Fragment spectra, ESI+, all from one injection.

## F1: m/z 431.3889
55.055:193[C4H7+] 57.070:105[C4H9+] 67.055:185[C5H7+] 69.070:532[C5H9+] 71.086:203[C5H11+] 81.070:466[C6H9+] 83.086:402[C6H11+] 89.060:204 93.070:88[C7H9+] 95.086:462[C7H11+] 97.101:267[C7H13+] 107.086:299[C8H11+] 109.101:292[C8H13+] 119.086:820[C9H11+] 121.101:291[C9H13+] 123.117:89[C9H15+] 135.081:228[C9H11O+] 149.096:999[C10H13O+] 149.133:176[C11H17+] 150.068:101[C9H10O2+•] 150.100:105 151.076:703[C9H11O2+] 165.091:211[C10H13O2+] 167.071:290 189.092:202 191.107:271[C12H15O2+] 412.332:374 413.341:270
Assignment: Likely formula C29H50O2 ([M+H]+, ion C29H51O2+). It comes off at 5.8 min.
Possible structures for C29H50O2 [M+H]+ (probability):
- alpha-Tocopherol, Cc1c(C)c2c(c(C)c1O)CCC(C)(CCCC(C)CCCC(C)CCCC(C)C)O2, p=0.45
- Cc1c(C)c2c(c(C)c1O)CC(CCCC(C)CCCC(C)CCCC(C)C)C(C)O2, p=0.06
- CC1=C(C)C(=O)C(CCC(C)CCCC(C)CCCC(C)CCCC(C)C)=C(C)C1=O, p=0.05
- Cc1c(C)c2c(c(C)c1O)C(C)C(C)(CCCC(C)CCCC(C)CCCC(C)C)O2 (in silico), p=0.03
- not listed, p=0.41

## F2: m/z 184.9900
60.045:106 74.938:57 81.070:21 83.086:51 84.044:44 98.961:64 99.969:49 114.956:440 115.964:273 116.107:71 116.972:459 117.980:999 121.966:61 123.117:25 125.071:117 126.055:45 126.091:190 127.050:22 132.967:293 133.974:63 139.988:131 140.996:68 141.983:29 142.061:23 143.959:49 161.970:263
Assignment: Reads as inorganic or metal-containing ion. It comes off at 5.9 min.

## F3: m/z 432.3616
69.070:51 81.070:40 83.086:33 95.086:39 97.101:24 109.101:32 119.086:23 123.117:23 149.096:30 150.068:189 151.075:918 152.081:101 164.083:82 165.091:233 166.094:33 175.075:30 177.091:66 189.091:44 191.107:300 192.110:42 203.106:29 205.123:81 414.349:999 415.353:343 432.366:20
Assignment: Precursor loses H2O to 414.349. Low-mass fragments fit 69.070 C5H9+. It comes off at 5.8 min.

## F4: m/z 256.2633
55.055:53[C4H7+] 57.070:48[C4H9+] 67.055:15[C5H7+] 69.070:112[C5H9+] 70.065:119[C4H8N+] 71.086:43[C5H11+] 81.070:20[C6H9+] 83.086:70[C6H11+] 84.081:116[C5H10N+] 85.101:16[C6H13+] 89.060:106 95.086:38[C7H11+] 97.101:50[C7H13+] 97.992:13 98.096:14[C6H12N+] 111.117:15[C8H15+] 133.086:63 216.760:12 238.253:19[C16H32N+] 239.150:76 256.263:999[C16H34NO+ precursor]
Assignment: Likely formula C16H33NO ([M+H]+, ion C16H34NO+). It comes off at 5.8 min.

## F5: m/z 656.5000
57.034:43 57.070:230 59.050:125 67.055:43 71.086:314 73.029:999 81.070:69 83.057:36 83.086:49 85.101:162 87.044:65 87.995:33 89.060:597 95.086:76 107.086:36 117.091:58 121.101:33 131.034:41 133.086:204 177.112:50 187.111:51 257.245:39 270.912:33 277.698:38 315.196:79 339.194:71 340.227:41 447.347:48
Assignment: Low-mass fragments fit 95.086 C7H11+, 89.060 C4H9O2+, 87.044 C4H7O2+, 85.101 C6H13+, 81.070 C6H9+, 73.029 C3H5O2+, 71.086 C5H11+, 59.050 C3H7O+, 57.070 C4H9+. Commonly read as 89.060 (polyethylene glycol unit), though other structures fit. It comes off at 5.8 min.

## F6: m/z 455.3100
57.070:90[C4H9+] 67.055:26 69.070:54[C5H9+] 71.086:28 81.070:87[C6H9+] 91.926:33 93.070:33 95.085:113[C7H11+] 105.070:47[C8H9+] 107.086:55[C8H11+] 109.101:138[C8H13+] 119.085:28 121.101:135[C9H13+] 123.117:42[C9H15+] 131.965:23 133.102:41[C10H13+] 135.117:40[C10H15+] 137.133:29 143.082:30 149.096:26 149.132:29 171.117:32 173.021:999[C8H6NaO3+] 174.025:30 175.147:32 437.339:29 447.345:25 455.306:386
Assignment: Ion formula probably C27H44NaO4+. Another ion of the same compound would help confirm this. It comes off at 5.8 min.

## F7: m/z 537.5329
57.070:47[C4H9+] 71.086:70[C5H11+] 73.029:185[C3H5O2+] 85.101:50[C6H13+] 89.060:232 91.057:22 133.086:165 167.055:47 177.112:26 281.295:319[C18H37N2+] 282.278:999[C18H36NO+] 283.175:113 283.282:179 299.062:135 299.305:239[C18H39N2O+] 300.063:49 300.308:44 537.535:69[C34H69N2O2+ precursor]
Assignment: [M+H]+ of C34H68N2O2; a weak lead is N-[2-(hexadecanoylamino)ethyl]hexadecanamide, CCCCCCCCCCCCCCCC(=O)NCCNC(=O)CCCCCCCCCCCCCCC or something close to it. Class: Fatty Acyls. It comes off at 5.9 min.
Possible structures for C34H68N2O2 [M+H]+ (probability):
- N-[2-(hexadecanoylamino)ethyl]hexadecanamide, CCCCCCCCCCCCCCCC(=O)NCCNC(=O)CCCCCCCCCCCCCCC, p=0.68
- 2-hexyl-N-[2-(2-hexyldecanoylamino)ethyl]decanamide, CCCCCCCCC(CCCCCC)C(=O)NCCNC(=O)C(CCCCCC)CCCCCCCC, p=0.05
- not listed, p=0.27

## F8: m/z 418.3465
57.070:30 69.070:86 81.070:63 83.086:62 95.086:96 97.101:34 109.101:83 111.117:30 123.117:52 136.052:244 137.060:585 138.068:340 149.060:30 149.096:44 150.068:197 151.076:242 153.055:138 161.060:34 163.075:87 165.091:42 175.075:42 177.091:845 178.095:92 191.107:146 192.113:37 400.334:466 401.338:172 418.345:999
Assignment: Low-mass fragments fit 123.117 C9H15+, 109.101 C8H13+, 95.086 C7H11+, 83.086 C6H11+, 81.070 C6H9+, 69.070 C5H9+. It comes off at 5.7 min.

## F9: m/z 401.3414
57.070:76[C4H9+] 67.055:53[C5H7+] 69.070:79[C5H9+] 81.070:102[C6H9+] 83.086:66[C6H11+] 95.086:232[C7H11+] 97.065:68[C6H9O+] 97.101:68[C7H13+] 105.070:87[C8H9+] 107.085:64[C8H11+] 109.101:279[C8H13+] 119.085:71[C9H11+] 121.101:90[C9H13+] 131.086:67[C10H11+] 133.101:222[C10H13+] 135.117:87[C10H15+] 147.117:55[C11H15+] 157.101:196[C12H13+] 159.117:83[C12H15+] 163.112:101[C11H15O+] 253.195:55 275.236:55[C19H31O+] 289.252:60[C20H33O+] 365.321:233[C27H41+] 366.323:74 383.331:999[C27H43O+] 384.334:335 401.341:206[C27H45O2+ precursor]
Assignment: Likely formula C27H44O2 ([M+H]+, ion C27H45O2+). Class: Steroids and steroid derivatives. It comes off at 5.8 min.
Possible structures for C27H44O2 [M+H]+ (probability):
- C=C1CCC(O)CC1=CC=C1C(O)CCC2(C)C1CCC2C(C)CCCC(C)C, p=0.10
- 7-Oxocholesterol, CC(C)CCCC(C)C1CCC2C3C(=O)C=C4CC(O)CCC4(C)C3CCC12C, p=0.07
- alfacalcidol, C=C1C(=CC=C2CCCC3(C)C2CCC3C(C)CCCC(C)C)CC(O)CC1O, p=0.06
- Cholesta-5,7-diene-1,3-diol, CC(C)CCCC(C)C1CCC2C3=CC=C4CC(O)CC(O)C4(C)C3CCC21C, p=0.05
- Calcidiol, C=C1CCC(O)CC1=CC=C1CCCC2(C)C1CCC2C(C)CCCC(C)(C)O, p=0.04
- not listed, p=0.68

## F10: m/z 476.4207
57.070:64[C4H9+] 69.070:63[C5H9+] 71.086:63[C5H11+] 81.070:72[C6H9+] 85.101:33 89.060:57 95.086:52[C7H11+] 105.033:67[C7H5O+] 106.985:34 109.101:37 123.117:52[C9H15+] 133.086:49 147.092:167[C9H11N2+] 148.076:999[C9H10NO+] 149.079:66 155.069:38 165.102:470[C9H13N2O+] 309.324:250[C20H41N2+] 370.322:36 431.364:255[C27H47N2O2+] 432.367:122 438.981:40
Assignment: Likely formula C29H50N2O2 ([M+NH4]+, ion C29H54N3O2+). It comes off at 5.9 min.
Possible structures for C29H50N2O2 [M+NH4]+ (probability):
- CCCCCCCCCCCCCCCCCCCC(=O)NCCNC(=O)c1ccccc1 (in silico), p=0.22
- not listed, p=0.78

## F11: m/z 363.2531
57.070:970[C4H9+] 58.074:60 71.086:22 73.029:92[C3H5O2+] 89.060:83 99.117:67[C7H15+] 149.023:999[C8H5O3+] 150.026:82 151.096:58[C6H15O4+]
Assignment: [M+H]+ of C22H34O4; a weak lead is Diheptyl phthalate, CCCCCCCOC(=O)c1ccccc1C(=O)OCCCCCCC or something close to it. Class: Benzene and substituted derivatives. It comes off at 5.8 min.
Possible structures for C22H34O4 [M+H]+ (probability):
- Diisoheptyl phthalate, CC(C)CCCCOC(=O)c1ccccc1C(=O)OCCCCC(C)C, p=0.30
- Diheptyl phthalate, CCCCCCCOC(=O)c1ccccc1C(=O)OCCCCCCC, p=0.13
- bis(4,4-dimethylpentyl) benzene-1,2-dicarboxylate, CC(C)(C)CCCOC(=O)c1ccccc1C(=O)OCCCC(C)(C)C, p=0.08
- bis(2-ethylpentyl) benzene-1,2-dicarboxylate, CCCC(CC)COC(=O)c1ccccc1C(=O)OCC(CC)CCC, p=0.05
- bis(4-methylhexyl) benzene-1,2-dicarboxylate, CCC(C)CCCOC(=O)c1ccccc1C(=O)OCCCC(C)CC, p=0.05
- not listed, p=0.39

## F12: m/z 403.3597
57.070:38 66.954:34 67.055:33 81.070:81[C6H9+] 83.086:45[C6H11+] 93.070:49[C7H9+] 95.086:48[C7H11+] 109.101:163[C8H13+] 110.105:38 121.101:87[C9H13+] 129.018:185 135.117:67[C10H15+] 147.118:42[C11H15+] 157.013:47 159.117:52[C12H15+] 165.102:47 185.080:77 276.244:45 289.254:51[C20H33O+] 295.213:42 367.336:170[C27H43+] 384.328:88 385.346:999[C27H45O+] 386.351:392
Assignment: Ion formula probably C27H47O2+. It comes off at 5.9 min.
Possible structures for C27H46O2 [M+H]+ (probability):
- 7alpha-Hydroxycholesterol, CC(C)CCCC(C)C1CCC2C3C(O)C=C4CC(O)CCC4(C)C3CCC12C, p=0.27
- CC(C)CCCC(C)C1CCC2(O)C3CC=C4CC(O)CCC4(C)C3CCC12C, p=0.13
- 5Alpha-Cholestan-3Beta-Ol-6-One, CC(C)CCCC(C)C1CCC2C3CC(=O)C4CC(O)CCC4(C)C3CCC12C, p=0.08
- CCCCCCCCC1CCC2C3CC(=O)C4CC(O)CCC4(C)C3CCC12C, p=0.05
- 5a-hydroxy-6-ketocholestane, CC(C)CCCC(C)C1CCC2C3CC(=O)C4(O)CCCCC4(C)C3CCC12C, p=0.03
- not listed, p=0.44

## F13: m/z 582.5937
57.070:153[C4H9+] 59.050:38 71.086:148[C5H11+] 73.029:426[C3H5O2+] 85.101:44[C6H13+] 89.060:408 133.086:183 177.112:29 281.295:347[C18H37N2+] 282.278:999[C18H36NO+] 283.283:180 299.306:210[C18H39N2O+] 300.307:28 327.202:39 537.531:171 538.537:38
Assignment: Ion formula probably C36H76N3O2+. It comes off at 5.9 min.
Possible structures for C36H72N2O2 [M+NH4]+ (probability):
- N-[2-(hexadecanoylamino)ethyl]octadecanamide, CCCCCCCCCCCCCCCCCC(=O)NCCNC(=O)CCCCCCCCCCCCCCC, p=0.16
- not listed, p=0.84

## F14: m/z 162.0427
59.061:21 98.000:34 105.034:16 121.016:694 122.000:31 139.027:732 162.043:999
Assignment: Likely calcium adduct ion: CaC2H10N4O2+. It comes off at 5.8 min.

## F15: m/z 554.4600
57.070:285[C4H9+] 59.050:63[C3H7O+] 61.053:35 71.086:277[C5H11+] 73.029:349[C3H5O2+] 83.086:50[C6H11+] 85.101:188[C6H13+] 89.060:999 95.086:44[C7H11+] 107.070:42[C4H11O3+] 133.086:511 177.111:173 179.094:43 187.148:44[C14H19+] 254.247:60[C16H32NO+] 327.200:49[C14H31O8+]
Assignment: [M+NH4]+ of C29H60O8; a weak lead is CCCCCCCCCCCCCCCOCCOCCOCCOCCOCCOCCOCCO or something close to it. Class: Organooxygen compounds. It comes off at 5.8 min.
Possible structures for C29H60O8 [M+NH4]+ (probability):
- CCCCCCCCCCCCCCCOCCOCCOCCOCCOCCOCCOCCO, p=0.38
- not listed, p=0.62

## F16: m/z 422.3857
57.070:301[C4H9+] 59.050:30 69.070:60[C5H9+] 71.086:281[C5H11+] 73.029:138[C3H5O2+] 81.070:58[C6H9+] 85.101:171[C6H13+] 89.060:999 93.070:28 95.086:26 97.101:29 99.117:25 107.070:74[C4H11O3+] 109.101:68[C8H13+] 121.101:29 123.117:30 133.086:399 135.117:26 137.132:28 151.097:69[C6H15O4+] 156.138:26 157.097:24 177.112:78 195.123:579[C8H19O5+] 196.126:33 387.327:56 405.358:168[C23H49O5+] 406.361:29
Assignment: Likely formula C23H48O5 ([M+NH4]+, ion C23H52NO5+). A better scan would help confirm this. It comes off at 5.8 min.
Possible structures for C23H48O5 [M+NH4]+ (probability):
- 2-[2-[2-(2-pentadecoxyethoxy)ethoxy]ethoxy]ethanol, CCCCCCCCCCCCCCCOCCOCCOCCOCCO, p=0.34
- not listed, p=0.66

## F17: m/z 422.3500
57.070:458[C4H9+] 69.070:219[C5H9+] 71.086:423[C5H11+] 73.029:950[C3H5O2+] 81.070:242[C6H9+] 83.086:118[C6H11+] 85.101:271[C6H13+] 89.060:999 93.070:103[C7H9+] 95.086:265[C7H11+] 107.086:156[C8H11+] 109.101:381[C8H13+] 119.086:94[C9H11+] 121.101:192[C9H13+] 123.117:178[C9H15+] 133.086:480 133.101:125[C10H13+] 135.117:167[C10H15+] 147.117:127[C11H15+] 149.133:117[C11H17+] 159.117:111[C12H15+] 173.132:120[C13H17+] 175.149:115[C13H19+] 177.112:132 187.148:111[C14H19+] 195.123:923[C8H19O5+] 223.117:133[C9H19O6+] 377.327:230[C21H45O5+]
Assignment: Likely formula C22H44O6 ([M+NH4]+, ion C22H48NO6+). Class: Carboxylic acids and derivatives. It comes off at 5.7 min.
Possible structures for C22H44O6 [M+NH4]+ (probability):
- CCCCCCCCCCCCCOCCOCCOCCOCCOC=O (in silico), p=0.20
- not listed, p=0.80

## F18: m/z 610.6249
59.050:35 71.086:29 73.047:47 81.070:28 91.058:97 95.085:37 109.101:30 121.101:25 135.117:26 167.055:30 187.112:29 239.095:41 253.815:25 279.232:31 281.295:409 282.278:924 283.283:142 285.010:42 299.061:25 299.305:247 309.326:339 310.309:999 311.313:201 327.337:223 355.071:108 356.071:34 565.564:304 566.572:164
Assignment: Ranked ion formulas (unconfirmed): C38H80N3O2+ (72% of fragment height). It comes off at 5.8 min.

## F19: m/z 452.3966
57.070:325[C4H9+] 69.070:167[C5H9+] 71.086:337[C5H11+] 73.029:68[C3H5O2+] 81.070:75[C6H9+] 83.086:137[C6H11+] 85.101:150[C6H13+] 89.060:999 93.070:34 95.086:58[C7H11+] 97.101:38 97.107:34 107.070:52[C4H11O3+] 109.101:64[C8H13+] 123.117:36 133.086:475 141.127:55[C9H17O+] 149.024:72 149.095:52 157.102:37 163.133:44[C8H19O3+] 172.086:45 177.114:67 239.148:308[C10H23O6+] 385.841:35 435.371:63[C24H51O6+]
Assignment: [M+NH4]+ of C24H50O6; a weak lead is CCCCCCCCCCCCCCOCCOCCOCCOCCOCCO or something close to it. Class: Organooxygen compounds. It comes off at 5.7 min.
Possible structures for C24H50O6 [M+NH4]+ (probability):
- CCCCCCCCCCCCCCOCCOCCOCCOCCOCCO, p=0.53
- not listed, p=0.47

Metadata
Organism: Rattus norvegicus
Acquired on: Q Exactive
This injection: material: feces
Project: ONR RatStudy
